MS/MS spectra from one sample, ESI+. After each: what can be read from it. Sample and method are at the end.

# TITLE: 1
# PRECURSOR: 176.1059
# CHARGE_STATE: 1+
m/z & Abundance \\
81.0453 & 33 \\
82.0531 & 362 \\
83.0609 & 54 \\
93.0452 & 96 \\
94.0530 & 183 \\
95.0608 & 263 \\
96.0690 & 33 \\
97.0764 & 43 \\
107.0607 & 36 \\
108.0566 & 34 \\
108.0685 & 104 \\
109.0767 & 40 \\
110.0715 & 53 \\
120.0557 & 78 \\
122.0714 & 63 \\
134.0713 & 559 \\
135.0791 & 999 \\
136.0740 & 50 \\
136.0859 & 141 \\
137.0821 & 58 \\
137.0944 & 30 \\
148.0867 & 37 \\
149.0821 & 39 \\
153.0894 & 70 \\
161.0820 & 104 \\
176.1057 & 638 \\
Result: By mass alone: 134.0713 C7H8N3+, 122.0714 C6H8N3+, 120.0557 C6H6N3+, 110.0715 C5H8N3+. Formula: undetermined. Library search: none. Eluted at 9.9 min.

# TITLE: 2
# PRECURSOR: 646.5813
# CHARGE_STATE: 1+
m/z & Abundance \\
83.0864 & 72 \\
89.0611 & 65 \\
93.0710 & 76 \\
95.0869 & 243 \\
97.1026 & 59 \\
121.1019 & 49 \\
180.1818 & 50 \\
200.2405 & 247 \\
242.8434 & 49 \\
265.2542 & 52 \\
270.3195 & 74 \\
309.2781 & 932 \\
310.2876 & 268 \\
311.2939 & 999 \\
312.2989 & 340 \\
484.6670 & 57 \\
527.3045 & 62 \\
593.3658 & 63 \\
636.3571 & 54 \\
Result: Best ion formula, uncertain: C41H76NO4+. A better scan would help confirm this. Eluted at 10.0 min.

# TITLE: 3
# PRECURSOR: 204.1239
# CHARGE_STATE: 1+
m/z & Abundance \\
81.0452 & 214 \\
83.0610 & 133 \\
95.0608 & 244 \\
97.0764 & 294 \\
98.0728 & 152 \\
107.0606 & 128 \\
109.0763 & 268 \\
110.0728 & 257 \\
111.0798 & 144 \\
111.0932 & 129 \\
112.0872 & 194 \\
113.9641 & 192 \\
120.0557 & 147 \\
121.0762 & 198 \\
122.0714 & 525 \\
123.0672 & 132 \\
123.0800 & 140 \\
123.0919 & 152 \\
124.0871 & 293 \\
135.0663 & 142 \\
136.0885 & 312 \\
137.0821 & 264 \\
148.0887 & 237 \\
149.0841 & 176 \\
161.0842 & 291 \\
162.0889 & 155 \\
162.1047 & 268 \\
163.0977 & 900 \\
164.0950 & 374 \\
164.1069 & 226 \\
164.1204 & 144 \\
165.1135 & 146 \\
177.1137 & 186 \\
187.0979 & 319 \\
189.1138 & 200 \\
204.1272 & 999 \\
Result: Mass differences fit NH3 to 187.0979, HCN to 177.1137. By mass alone: 124.0871 C6H10N3+, 123.0919 C7H11N2+, 122.0714 C6H8N3+, 121.0762 C7H9N2+, 120.0557 C6H6N3+, 112.0872 C5H10N3+, 111.0932 C6H11N2+, 109.0763 C6H9N2+, 107.0606 C6H7N2+, 97.0764 C5H9N2+, 95.0608 C5H7N2+, 83.0610 C4H7N2+, 81.0452 C4H5N2+. Ranked ion formulas (unconfirmed): C10H14N5+, score 0.38. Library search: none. Eluted at 9.9 min.

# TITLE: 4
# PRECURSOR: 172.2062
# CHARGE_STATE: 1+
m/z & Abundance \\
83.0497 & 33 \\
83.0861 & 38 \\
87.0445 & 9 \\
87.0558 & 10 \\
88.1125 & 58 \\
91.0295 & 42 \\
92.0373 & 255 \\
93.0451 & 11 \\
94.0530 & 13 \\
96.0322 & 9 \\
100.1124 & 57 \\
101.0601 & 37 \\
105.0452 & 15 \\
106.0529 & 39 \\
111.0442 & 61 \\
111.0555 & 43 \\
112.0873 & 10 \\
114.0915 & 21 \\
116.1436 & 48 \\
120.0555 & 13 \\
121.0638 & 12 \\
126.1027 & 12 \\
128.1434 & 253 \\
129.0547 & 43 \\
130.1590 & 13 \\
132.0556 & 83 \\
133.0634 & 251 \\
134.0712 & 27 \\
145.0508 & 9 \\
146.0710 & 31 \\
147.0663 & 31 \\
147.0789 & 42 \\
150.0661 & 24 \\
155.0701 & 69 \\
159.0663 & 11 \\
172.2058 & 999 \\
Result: Best ion formula, uncertain: C11H26N+. This spectrum alone may not be enough to confirm it. Eluted at 10.0 min.

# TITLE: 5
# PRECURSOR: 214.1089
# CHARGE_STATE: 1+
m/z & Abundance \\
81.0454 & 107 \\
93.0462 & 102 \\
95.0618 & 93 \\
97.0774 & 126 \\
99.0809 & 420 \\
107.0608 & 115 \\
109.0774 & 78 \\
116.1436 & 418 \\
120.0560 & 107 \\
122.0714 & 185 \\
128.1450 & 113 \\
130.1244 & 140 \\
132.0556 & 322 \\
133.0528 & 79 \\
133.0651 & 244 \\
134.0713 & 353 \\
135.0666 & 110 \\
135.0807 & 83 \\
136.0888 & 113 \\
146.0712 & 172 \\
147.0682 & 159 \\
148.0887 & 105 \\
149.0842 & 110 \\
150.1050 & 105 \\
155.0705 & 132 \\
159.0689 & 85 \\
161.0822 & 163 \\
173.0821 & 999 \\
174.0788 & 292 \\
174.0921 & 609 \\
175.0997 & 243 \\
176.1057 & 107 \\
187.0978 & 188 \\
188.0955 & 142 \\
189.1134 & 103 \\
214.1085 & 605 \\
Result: The ion is C11H12N5+. A better scan would help confirm this. Confidence 0.93. Eluted at 10.0 min.
Assigned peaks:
  214.1085 C11H12N5+ (precursor)
  187.0978 C10H11N4+ (HCN lost)
  175.0997 C9H11N4+ (C2HN lost)
  174.0788 C8H8N5+ (C3H4 lost)
  173.0821 C9H9N4+ (C2H3N lost)
  161.0822 C8H9N4+ (C3H3N lost)
  148.0887 C8H10N3+ (C3H2N2 lost)
  147.0682 C7H7N4+ (C4H5N lost)
  146.0712 C8H8N3+ (C3H4N2 lost)
  135.0666 C6H7N4+ (C5H5N lost)
  134.0713 C7H8N3+ (C4H4N2 lost)
  133.0651 C7H7N3+•
  132.0556 C7H6N3+ (C4H6N2 lost)
  122.0714 C6H8N3+ (C5H4N2 lost)
  120.0560 C6H6N3+ (C5H6N2 lost)
  109.0774 C6H9N2+ (C5H3N3 lost)
  107.0608 C6H7N2+ (C5H5N3 lost)
  97.0774 C5H9N2+ (C6H3N3 lost)
  95.0618 C5H7N2+ (C6H5N3 lost)
  93.0462 C5H5N2+ (C6H7N3 lost)
  81.0454 C4H5N2+ (C7H7N3 lost)

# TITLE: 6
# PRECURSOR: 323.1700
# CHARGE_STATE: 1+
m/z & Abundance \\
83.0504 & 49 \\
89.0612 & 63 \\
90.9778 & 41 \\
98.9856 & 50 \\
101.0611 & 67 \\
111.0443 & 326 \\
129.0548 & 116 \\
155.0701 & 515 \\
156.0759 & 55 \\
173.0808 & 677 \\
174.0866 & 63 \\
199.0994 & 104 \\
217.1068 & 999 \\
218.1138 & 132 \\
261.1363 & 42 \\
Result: The ion is C14H27O8+. Class: Fatty Acyls. Confidence 0.98. Eluted at 10.0 min.
Assigned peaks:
  261.1363 C12H21O6+ (C2H6O2 lost)
  173.0808 C8H13O4+ (C6H14O4 lost)
  129.0548 C6H9O3+ (C8H18O5 lost)
  111.0443 C6H7O2+
  101.0611 C5H9O2+
  83.0504 C5H7O+

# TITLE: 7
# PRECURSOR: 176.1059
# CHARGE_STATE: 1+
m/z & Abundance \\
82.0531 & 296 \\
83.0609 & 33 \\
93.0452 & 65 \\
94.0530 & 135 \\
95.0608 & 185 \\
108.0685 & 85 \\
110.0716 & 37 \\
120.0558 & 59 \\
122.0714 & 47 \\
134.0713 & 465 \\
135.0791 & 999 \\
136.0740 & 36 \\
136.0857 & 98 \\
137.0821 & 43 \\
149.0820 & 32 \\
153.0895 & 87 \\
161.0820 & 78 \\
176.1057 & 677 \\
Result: By mass alone: 134.0713 C7H8N3+, 120.0558 C6H6N3+. Formula: undetermined. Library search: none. Eluted at 10.0 min.

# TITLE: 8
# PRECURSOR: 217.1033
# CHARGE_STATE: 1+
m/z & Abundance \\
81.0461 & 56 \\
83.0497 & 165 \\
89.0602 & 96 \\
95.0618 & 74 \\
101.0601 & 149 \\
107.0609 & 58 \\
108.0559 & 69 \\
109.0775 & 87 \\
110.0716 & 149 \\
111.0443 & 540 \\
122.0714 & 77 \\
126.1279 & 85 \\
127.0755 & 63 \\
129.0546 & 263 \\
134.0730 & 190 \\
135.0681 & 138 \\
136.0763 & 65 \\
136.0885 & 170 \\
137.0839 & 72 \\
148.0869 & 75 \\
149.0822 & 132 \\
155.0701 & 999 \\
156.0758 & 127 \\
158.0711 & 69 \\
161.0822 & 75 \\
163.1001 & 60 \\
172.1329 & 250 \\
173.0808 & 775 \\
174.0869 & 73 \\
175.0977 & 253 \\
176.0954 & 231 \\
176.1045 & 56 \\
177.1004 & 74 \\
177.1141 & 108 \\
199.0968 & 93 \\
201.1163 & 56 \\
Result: By mass alone: 109.0775 C6H9N2+, 95.0618 C5H7N2+, 89.0602 C4H9O2+, 81.0461 C4H5N2+. Formula: undetermined. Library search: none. Eluted at 10.0 min.

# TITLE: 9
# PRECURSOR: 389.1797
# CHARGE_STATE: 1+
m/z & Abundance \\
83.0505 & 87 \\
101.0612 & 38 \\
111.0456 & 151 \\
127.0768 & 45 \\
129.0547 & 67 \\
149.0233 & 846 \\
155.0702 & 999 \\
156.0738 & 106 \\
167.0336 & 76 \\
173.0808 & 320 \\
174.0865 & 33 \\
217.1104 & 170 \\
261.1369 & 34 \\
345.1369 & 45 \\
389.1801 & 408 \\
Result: [M+H]+ of C18H28O9; best candidate, uncertain: 1,4,7,14,17-pentaoxacyclotricosane-8,13,18,23-tetrone, O=C1CCCCC(=O)OCCOC(=O)CCCCC(=O)OCCOCCO1. Confidence 0.65. Eluted at 10.0 min.
Chance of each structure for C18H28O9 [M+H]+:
  1,4,7,14,17-pentaoxacyclotricosane-8,13,18,23-tetrone, O=C1CCCCC(=O)OCCOC(=O)CCCCC(=O)OCCOCCO1 0.65
  other 0.35
Assigned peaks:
  389.1801 C18H29O9+ (precursor)
  173.0808 C8H13O4+
  149.0233 C8H5O3+
  129.0547 C6H9O3+
  127.0768 C7H11O2+
  111.0456 C6H7O2+
  83.0505 C5H7O+

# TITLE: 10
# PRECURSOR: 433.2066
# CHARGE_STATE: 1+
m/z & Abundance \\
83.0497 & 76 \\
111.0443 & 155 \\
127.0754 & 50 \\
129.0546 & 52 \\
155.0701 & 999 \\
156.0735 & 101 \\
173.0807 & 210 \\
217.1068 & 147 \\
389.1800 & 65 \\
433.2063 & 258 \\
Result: [M+H]+ of C20H32O10; best candidate, uncertain: 1,4,7,14,17,20-hexaoxacyclohexacosane-8,13,21,26-tetrone, O=C1CCCCC(=O)OCCOCCOC(=O)CCCCC(=O)OCCOCCO1. Class: Carboxylic acids and derivatives. Confidence 0.67. Eluted at 9.9 min.
Chance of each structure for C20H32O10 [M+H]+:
  1,4,7,14,17,20-hexaoxacyclohexacosane-8,13,21,26-tetrone, O=C1CCCCC(=O)OCCOCCOC(=O)CCCCC(=O)OCCOCCO1 0.67
  other 0.33
Assigned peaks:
  433.2063 C20H33O10+ (precursor)
  173.0807 C8H13O4+
  129.0546 C6H9O3+
  127.0754 C7H11O2+
  111.0443 C6H7O2+
  83.0497 C5H7O+

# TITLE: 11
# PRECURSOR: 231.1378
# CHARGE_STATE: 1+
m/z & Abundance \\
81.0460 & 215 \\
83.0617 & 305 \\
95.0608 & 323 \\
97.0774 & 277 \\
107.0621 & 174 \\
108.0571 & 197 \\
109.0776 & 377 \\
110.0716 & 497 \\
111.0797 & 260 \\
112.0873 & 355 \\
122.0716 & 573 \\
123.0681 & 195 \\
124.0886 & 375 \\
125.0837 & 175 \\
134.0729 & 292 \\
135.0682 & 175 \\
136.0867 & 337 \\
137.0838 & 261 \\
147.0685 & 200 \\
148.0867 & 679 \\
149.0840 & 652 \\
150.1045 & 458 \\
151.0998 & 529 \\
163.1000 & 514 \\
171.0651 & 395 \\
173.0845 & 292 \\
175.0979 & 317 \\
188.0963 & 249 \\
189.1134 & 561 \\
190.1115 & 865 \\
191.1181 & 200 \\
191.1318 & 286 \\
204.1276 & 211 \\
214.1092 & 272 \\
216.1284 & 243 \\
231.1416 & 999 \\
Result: Mass differences fit HCN to 204.1276. By mass alone: 112.0873 C5H10N3+, 110.0716 C5H8N3+, 97.0774 C5H9N2+, 95.0608 C5H7N2+, 83.0617 C4H7N2+, 81.0460 C4H5N2+. Often a marker: 110.0716 (histidine immonium); isomers are possible. Formula: undetermined. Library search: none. Eluted at 9.9 min.

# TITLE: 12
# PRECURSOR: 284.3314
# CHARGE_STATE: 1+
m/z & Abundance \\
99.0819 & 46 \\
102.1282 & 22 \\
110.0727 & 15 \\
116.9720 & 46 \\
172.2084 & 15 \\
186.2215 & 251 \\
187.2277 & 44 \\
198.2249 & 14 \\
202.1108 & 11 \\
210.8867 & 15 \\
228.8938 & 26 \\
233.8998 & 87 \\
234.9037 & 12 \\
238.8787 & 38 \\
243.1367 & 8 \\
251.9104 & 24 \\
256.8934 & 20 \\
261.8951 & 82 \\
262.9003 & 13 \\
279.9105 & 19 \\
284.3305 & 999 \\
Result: By mass alone: 102.1282 C6H16N+. Formula: undetermined. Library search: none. Eluted at 9.9 min.

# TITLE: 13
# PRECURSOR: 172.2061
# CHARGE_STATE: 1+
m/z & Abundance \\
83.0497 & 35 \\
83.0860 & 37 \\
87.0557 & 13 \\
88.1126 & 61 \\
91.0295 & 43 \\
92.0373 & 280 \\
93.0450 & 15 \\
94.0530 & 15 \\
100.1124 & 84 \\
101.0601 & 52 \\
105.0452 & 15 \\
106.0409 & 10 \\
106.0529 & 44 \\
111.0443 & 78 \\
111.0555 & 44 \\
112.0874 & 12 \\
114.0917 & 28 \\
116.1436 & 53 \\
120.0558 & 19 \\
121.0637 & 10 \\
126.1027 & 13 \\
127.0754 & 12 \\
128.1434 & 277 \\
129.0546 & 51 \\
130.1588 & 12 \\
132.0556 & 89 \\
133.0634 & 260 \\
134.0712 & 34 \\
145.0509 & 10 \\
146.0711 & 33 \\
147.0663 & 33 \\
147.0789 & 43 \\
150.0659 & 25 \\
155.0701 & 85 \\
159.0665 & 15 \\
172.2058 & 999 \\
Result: Best ion formula, uncertain: C11H26N+. This spectrum alone may not be enough to confirm it. Eluted at 9.9 min.

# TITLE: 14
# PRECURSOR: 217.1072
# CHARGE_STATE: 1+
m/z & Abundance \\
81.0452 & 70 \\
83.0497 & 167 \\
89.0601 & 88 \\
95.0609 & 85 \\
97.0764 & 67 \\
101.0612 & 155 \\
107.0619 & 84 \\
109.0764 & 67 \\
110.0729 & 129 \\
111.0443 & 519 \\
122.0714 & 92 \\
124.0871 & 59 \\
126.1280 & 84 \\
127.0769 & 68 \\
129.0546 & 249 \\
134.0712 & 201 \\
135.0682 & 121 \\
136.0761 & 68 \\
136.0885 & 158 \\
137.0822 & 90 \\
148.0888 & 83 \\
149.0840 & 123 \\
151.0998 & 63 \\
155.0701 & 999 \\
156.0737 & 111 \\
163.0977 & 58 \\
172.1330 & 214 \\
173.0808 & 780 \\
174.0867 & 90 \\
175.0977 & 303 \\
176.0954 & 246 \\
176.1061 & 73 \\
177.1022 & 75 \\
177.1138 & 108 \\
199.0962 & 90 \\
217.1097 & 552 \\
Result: Mass differences fit C2H2O to 175.0977. By mass alone: 134.0712 C7H8N3+, 127.0769 C7H11O2+, 124.0871 C6H10N3+, 122.0714 C6H8N3+, 109.0764 C6H9N2+, 101.0612 C5H9O2+, 97.0764 C5H9N2+, 95.0609 C5H7N2+, 89.0601 C4H9O2+, 81.0452 C4H5N2+. Formula: undetermined. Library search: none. Eluted at 9.9 min.

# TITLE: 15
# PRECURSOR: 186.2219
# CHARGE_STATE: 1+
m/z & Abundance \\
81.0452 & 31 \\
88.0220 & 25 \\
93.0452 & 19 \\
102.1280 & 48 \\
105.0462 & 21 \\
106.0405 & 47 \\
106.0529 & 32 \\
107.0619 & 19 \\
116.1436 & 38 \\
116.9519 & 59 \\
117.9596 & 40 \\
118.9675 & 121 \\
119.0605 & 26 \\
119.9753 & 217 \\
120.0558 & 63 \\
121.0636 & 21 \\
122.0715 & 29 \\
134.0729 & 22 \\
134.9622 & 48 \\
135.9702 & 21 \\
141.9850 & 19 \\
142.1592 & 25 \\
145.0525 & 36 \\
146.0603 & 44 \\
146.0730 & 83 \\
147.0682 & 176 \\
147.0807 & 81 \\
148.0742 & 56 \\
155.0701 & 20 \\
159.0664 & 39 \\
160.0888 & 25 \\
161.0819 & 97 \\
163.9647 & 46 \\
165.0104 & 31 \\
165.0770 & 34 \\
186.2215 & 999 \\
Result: Best ion formula, uncertain: C12H28N+. May be an in-source fragment. Eluted at 10.0 min.

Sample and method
Species: Homo sapiens
Mass spectrometer: Q Exactive
Preparation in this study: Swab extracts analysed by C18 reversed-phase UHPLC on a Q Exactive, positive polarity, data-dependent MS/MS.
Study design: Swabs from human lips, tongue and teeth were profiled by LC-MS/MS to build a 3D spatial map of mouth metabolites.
Material: mouth swab
Method: C18 RP-UHPLC, Q Exactive, positive mode
Project: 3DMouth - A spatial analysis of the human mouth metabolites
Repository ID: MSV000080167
